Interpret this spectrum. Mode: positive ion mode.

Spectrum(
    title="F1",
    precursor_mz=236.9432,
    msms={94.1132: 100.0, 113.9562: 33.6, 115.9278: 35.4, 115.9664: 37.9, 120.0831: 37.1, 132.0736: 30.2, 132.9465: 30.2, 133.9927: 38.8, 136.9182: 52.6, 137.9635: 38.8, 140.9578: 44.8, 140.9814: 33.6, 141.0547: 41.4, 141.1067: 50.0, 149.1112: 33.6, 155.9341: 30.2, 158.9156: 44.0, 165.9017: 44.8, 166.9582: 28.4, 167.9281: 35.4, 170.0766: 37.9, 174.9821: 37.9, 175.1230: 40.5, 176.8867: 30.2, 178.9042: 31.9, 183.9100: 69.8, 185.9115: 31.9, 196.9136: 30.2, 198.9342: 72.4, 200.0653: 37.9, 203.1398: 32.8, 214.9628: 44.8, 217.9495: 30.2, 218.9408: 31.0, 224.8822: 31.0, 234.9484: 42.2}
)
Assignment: Reads as inorganic or metal-containing ion. RT 151 s.

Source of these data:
Study organism: Bacteria
Acquired on: maXis
Sample: medium: ISP2; method: maXis LC-MS/MS; health: cystic fibrosis; material: bacterial culture
Dataset: CF sputum bacterial isolates
Repository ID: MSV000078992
